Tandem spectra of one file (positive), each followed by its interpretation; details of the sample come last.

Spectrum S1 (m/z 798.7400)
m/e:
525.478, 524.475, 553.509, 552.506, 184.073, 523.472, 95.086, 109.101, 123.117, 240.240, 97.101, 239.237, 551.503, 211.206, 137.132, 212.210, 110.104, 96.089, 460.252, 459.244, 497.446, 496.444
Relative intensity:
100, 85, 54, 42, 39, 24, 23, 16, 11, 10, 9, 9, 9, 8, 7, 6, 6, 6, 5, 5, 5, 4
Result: Fragments with one fitting formula: 137.132 C10H17+, 123.117 C9H15+, 109.101 C8H13+, 97.101 C7H13+, 95.086 C7H11+. No formula scored well. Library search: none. Eluted at 68.0 min.

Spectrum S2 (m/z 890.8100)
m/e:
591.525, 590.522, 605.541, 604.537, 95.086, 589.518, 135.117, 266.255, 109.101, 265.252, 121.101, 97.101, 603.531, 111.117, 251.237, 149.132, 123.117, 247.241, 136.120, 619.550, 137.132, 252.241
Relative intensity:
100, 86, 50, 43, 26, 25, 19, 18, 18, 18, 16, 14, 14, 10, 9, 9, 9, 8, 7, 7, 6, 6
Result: Ion formula probably C56H106NO6+. What was isolated is the M+2 isotope of that ion. Eluted at 68.1 min.

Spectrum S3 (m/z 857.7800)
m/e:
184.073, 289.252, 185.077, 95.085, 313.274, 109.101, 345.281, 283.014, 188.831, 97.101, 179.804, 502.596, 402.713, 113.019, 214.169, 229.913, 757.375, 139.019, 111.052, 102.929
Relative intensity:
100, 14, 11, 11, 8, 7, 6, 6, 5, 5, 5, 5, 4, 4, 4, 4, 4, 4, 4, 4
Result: Fragments with one fitting formula: 109.101 C8H13+, 95.085 C7H11+. No formula scored well. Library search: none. Eluted at 68.3 min.

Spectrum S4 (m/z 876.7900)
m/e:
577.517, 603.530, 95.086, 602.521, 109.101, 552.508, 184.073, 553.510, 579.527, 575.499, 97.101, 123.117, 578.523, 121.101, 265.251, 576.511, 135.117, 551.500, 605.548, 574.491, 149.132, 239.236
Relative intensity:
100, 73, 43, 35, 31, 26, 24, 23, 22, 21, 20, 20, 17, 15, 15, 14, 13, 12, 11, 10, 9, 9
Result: Ion formula probably C55H104NO6+. Eluted at 68.4 min.

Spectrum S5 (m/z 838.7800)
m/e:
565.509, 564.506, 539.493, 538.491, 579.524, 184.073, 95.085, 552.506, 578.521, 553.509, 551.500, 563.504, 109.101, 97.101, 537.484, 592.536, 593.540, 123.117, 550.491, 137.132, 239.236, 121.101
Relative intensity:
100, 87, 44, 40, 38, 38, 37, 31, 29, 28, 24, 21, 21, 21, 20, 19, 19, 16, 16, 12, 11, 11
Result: Fragments with one fitting formula: 137.132 C10H17+, 123.117 C9H15+, 121.101 C9H13+, 109.101 C8H13+, 97.101 C7H13+, 95.085 C7H11+. No formula scored well. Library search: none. Eluted at 68.4 min.

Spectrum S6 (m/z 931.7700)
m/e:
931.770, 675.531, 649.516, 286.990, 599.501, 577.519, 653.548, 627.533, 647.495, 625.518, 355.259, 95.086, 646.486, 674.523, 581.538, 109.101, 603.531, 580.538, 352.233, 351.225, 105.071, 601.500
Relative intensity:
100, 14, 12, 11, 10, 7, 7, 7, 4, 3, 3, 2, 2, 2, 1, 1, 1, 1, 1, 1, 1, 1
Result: Ion formula probably C59H104NaO6+. Eluted at 68.4 min.
Peaks: 95.086: C7H11+; 105.071: C8H9+; 109.101: C8H13+; 577.519: C37H69O4+; 603.531: C37H72NaO4+; 674.523: C43H71NaO4+•; 675.531: C43H72NaO4+; 931.770: precursor

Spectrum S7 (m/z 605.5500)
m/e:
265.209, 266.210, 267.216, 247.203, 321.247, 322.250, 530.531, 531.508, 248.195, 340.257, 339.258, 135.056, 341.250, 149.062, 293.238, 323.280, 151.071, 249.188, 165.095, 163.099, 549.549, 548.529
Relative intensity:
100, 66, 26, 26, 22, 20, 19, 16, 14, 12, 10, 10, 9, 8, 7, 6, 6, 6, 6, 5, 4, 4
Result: The ion is C39H73O4+. This scan alone may not settle the call. Eluted at 68.7 min.

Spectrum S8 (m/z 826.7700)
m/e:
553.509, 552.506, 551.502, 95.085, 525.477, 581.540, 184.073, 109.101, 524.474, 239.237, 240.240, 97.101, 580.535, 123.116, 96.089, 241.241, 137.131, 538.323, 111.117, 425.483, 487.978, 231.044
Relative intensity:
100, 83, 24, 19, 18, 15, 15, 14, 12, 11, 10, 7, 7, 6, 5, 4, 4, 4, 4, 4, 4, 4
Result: Fragments with one fitting formula: 123.116 C9H15+, 109.101 C8H13+, 97.101 C7H13+, 95.085 C7H11+. No formula scored well. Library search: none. Eluted at 69.6 min.

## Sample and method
Sample origin: Homo sapiens
Instrument: LTQ Orbitrap Velos
Preparation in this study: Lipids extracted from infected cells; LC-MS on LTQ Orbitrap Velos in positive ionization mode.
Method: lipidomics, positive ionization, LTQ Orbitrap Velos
Treatment: icSARS-CoV delta ORF6 mutant infection
Dose: MOI 5
Time: 24 h post-infection
Strain: 2B4
Material: cells
Project: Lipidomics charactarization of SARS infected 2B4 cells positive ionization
Tags: proteomics
